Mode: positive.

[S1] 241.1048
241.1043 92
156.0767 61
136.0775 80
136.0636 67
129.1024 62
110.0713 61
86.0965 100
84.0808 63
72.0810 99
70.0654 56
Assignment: By mass alone: 86.0965 C5H12N+, 84.0808 C5H10N+, 72.0810 C4H10N+, 70.0654 C4H8N+. Commonly read as 86.0965 (leucine or isoleucine immonium), 84.0808 (lysine or pipecolate immonium), 70.0654 (proline immonium), though other structures fit. Retention 1.3 min.

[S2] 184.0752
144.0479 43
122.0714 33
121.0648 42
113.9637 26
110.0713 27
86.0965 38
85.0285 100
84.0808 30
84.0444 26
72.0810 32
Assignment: Ion formula probably C12H10NO+. May be an in-source fragment. Some main peaks are unassigned, so the spectrum may be mixed. Retention 1.1 min.

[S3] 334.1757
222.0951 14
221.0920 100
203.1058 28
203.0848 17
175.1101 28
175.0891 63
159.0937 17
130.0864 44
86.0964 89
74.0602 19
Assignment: Ion C17H24N3O4+, likely [M+H]+ of C17H23N3O4; structure open. This scan alone may not settle the call. Retention 1.3 min.
Annotated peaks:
- 221.0920: C11H13N2O3+
- 203.1058: C13H15O2+
- 203.0848: C16H11+
- 175.1101: C10H13N3+•
- 130.0864: C6H12NO2+
- 86.0964: C5H12N+
- 74.0602: C3H8NO+
Ranked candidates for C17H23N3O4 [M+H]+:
- CC(C)CC(NC(=O)C(N)CC1C(=O)Nc2ccccc21)C(=O)O, p=10%
- CC(C)CC(N)C(=O)NC(CC1C(=O)Nc2ccccc21)C(=O)O (in silico), p=5%
- something else, p=85%

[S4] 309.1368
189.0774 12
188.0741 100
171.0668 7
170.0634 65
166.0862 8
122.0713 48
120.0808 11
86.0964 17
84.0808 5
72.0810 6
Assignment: Tentatively Cc1ncc(C[n+]2c(CCO)sc(CCO)c2C)c(N)n1 (C14H21N4O2S, [M]+). Class: Diazines. Retention 1.2 min.
Annotated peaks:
- 188.0741: C8H14NO2S+
- 170.0634: C8H12NOS+
- 166.0862: C9H12NO2+
- 122.0713: C6H8N3+
- 120.0808: C8H10N+
- 86.0964: C5H12N+
- 84.0808: C5H10N+
- 72.0810: C4H10N+
Ranked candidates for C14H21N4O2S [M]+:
- Cc1ncc(C[n+]2c(CCO)sc(CCO)c2C)c(N)n1, p=56%
- Cc1ncc(C[n+]2c(C(C)O)sc(CCO)c2C)c(N)n1, p=3%
- something else, p=41%

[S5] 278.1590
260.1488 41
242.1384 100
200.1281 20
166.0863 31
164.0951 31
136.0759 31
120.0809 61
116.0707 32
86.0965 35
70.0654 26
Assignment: Ion C12H24NO6+, likely [M+H]+ of C12H23NO6; structure open. This scan alone may not settle the call. Retention 1.2 min.
Annotated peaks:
- 260.1488: C12H22NO5+ (H2O lost)
- 242.1384: C12H20NO4+ (2 H2O lost)
- 200.1281: C10H18NO3+ (C2H6O3 lost)
- 166.0863: C9H12NO2+
- 136.0759: C8H10NO+
- 120.0809: C8H10N+
- 116.0707: C5H10NO2+
- 86.0965: C5H12N+
- 70.0654: C4H8N+

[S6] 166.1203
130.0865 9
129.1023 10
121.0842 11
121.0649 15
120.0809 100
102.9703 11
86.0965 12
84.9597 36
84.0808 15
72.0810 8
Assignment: By mass alone: 120.0809 C8H10N+, 86.0965 C5H12N+, 84.0808 C5H10N+, 72.0810 C4H10N+. Commonly read as 120.0809 (phenylalanine immonium), 84.0808 (lysine or pipecolate immonium), though other structures fit. Retention 1.2 min.

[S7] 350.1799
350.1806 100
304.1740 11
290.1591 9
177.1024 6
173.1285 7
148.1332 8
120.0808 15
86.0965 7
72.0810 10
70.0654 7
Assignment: Ion formula probably C15H28NO8+. Retention 1.1 min.
Annotated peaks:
- 350.1806: C15H28NO8+ precursor
- 304.1740: C14H26NO6+ (CH2O2 lost)
- 290.1591: C13H24NO6+ (C2H4O2 lost)
- 148.1332: C7H18NO2+
- 120.0808: C8H10N+
- 86.0965: C5H12N+
- 72.0810: C4H10N+
- 70.0654: C4H8N+

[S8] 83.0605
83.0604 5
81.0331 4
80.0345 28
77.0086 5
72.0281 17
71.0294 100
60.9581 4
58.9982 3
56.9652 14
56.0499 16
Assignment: Ion formula probably C4H7N2+. This spectrum alone may not be enough to confirm it. Some main peaks are unassigned, so the spectrum may be mixed. Retention 1.2 min.

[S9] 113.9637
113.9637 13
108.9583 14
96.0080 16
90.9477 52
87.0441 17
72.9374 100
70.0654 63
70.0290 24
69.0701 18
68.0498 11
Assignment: Reads as iron adduct ion (FeC2H4NO+). Retention 1.3 min.

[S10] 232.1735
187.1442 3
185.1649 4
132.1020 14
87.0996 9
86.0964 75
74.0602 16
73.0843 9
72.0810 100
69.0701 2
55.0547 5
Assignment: [M+H]+ of C11H22N2O3; a weak lead is H-Ile-Val-OH, CCC(C)C(N)C(=O)NC(C(=O)O)C(C)C or something close to it. Class: Carboxylic acids and derivatives. What was isolated is the M+1 isotope of that ion. Retention 1.1 min.

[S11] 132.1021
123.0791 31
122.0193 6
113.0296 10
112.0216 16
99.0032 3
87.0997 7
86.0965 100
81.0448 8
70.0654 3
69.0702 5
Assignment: [M+H]+ of C6H13NO2; a weak lead is Leucine, CC(C)CC(N)C(=O)O or something close to it. Class: Carboxylic acids and derivatives. Retention 1.3 min.
Annotated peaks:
- 86.0965: C5H12N+ (CH2O2 lost)
- 69.0702: C5H9+ (CH5NO2 lost)
Ranked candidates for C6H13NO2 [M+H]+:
- Leucine, CC(C)CC(N)C(=O)O, p=59%
- Isoleucine, CCC(C)C(N)C(=O)O, p=8%
- something else, p=33%

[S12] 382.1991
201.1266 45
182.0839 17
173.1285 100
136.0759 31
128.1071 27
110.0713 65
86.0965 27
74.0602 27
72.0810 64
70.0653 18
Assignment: [M+H]+ of C18H27N3O6; a weak lead is Thr-Val-Tyr, CC(C)C(NC(=O)C(N)C(C)O)C(=O)NC(Cc1ccc(O)cc1)C(=O)O or something close to it. Retention 1.3 min.
Annotated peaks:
- 201.1266: C14H17O+
- 182.0839: C12H10N2+•
- 173.1285: C8H17N2O2+
- 136.0759: C8H10NO+
- 128.1071: C7H14NO+
- 110.0713: C5H8N3+
- 86.0965: C5H12N+
- 74.0602: C3H8NO+
- 72.0810: C4H10N+
- 70.0653: C4H8N+
Ranked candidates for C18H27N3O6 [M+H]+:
- Thr-Val-Tyr, CC(C)C(NC(=O)C(N)C(C)O)C(=O)NC(Cc1ccc(O)cc1)C(=O)O, p=19%
- Val-Thr-Tyr, CC(C)C(N)C(=O)NC(C(=O)NC(Cc1ccc(O)cc1)C(=O)O)C(C)O, p=5%
- Ser-Ile-Tyr, CCC(C)C(NC(=O)C(N)CO)C(=O)NC(Cc1ccc(O)cc1)C(=O)O, p=5%
- something else, p=71%

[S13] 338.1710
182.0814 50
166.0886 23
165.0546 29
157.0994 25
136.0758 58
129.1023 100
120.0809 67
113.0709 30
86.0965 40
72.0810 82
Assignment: [M+H]+ of C16H23N3O5; a weak lead is Val-Gly-Tyr, CC(C)C(N)C(=O)NCC(=O)NC(Cc1ccc(O)cc1)C(=O)O or something close to it. Retention 1.3 min.
Annotated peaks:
- 182.0814: C9H12NO3+
- 165.0546: C9H9O3+
- 136.0758: C8H10NO+
- 129.1023: C6H13N2O+
- 120.0809: C8H10N+
- 113.0709: C5H9N2O+
- 86.0965: C5H12N+
- 72.0810: C4H10N+
Ranked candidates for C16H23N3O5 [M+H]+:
- Val-Gly-Tyr, CC(C)C(N)C(=O)NCC(=O)NC(Cc1ccc(O)cc1)C(=O)O, p=34%
- Gly-Val-Tyr, CC(C)C(NC(=O)CN)C(=O)NC(Cc1ccc(O)cc1)C(=O)O, p=8%
- something else, p=58%

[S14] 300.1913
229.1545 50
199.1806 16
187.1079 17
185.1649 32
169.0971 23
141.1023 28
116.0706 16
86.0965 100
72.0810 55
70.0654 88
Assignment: [M+H]+ of C14H25N3O4; a weak lead is Ala-Pro-Ile, CCC(C)C(NC(=O)C1CCCN1C(=O)C(C)N)C(=O)O or something close to it. Class: Carboxylic acids and derivatives. Retention 1.2 min.
Annotated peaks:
- 229.1545: C11H21N2O3+ (C3H5NO lost)
- 199.1806: C11H23N2O+
- 187.1079: C8H15N2O3+
- 185.1649: C10H21N2O+
- 169.0971: C8H13N2O2+
- 141.1023: C7H13N2O+
- 116.0706: C5H10NO2+
- 86.0965: C5H12N+
- 72.0810: C4H10N+
- 70.0654: C4H8N+
Ranked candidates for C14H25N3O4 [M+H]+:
- Ala-Pro-Ile, CCC(C)C(NC(=O)C1CCCN1C(=O)C(C)N)C(=O)O, p=11%
- Ala-Pro-Leu, CC(C)CC(NC(=O)C1CCCN1C(=O)C(C)N)C(=O)O, p=5%
- something else, p=84%

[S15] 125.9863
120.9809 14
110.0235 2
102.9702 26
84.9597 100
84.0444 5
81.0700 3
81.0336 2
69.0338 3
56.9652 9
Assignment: Reads as calcium adduct ion (CaC3H4NO2+). Retention 1.1 min.

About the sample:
Species: Mus musculus
MS platform: Q-Exactive
Study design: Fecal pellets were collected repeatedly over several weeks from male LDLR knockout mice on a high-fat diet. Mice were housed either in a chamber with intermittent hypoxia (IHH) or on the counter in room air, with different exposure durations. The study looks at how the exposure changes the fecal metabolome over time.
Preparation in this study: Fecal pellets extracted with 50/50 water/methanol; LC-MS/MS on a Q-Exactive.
Material: feces
Time: collection 5
Extract: 50/50 water/methanol
Dose: 4 weeks
Cage: 9
Setting: In chamber
Genotype: LDLR knockout
Medium: high-fat diet
Treatment: intermittent hypoxia (IHH)
Latitude and longitude as deposited: 32.84 N, 117.26 W
Dataset: Mouse Fecal Metabolites
Keywords: Mouse, Fecal, Feces
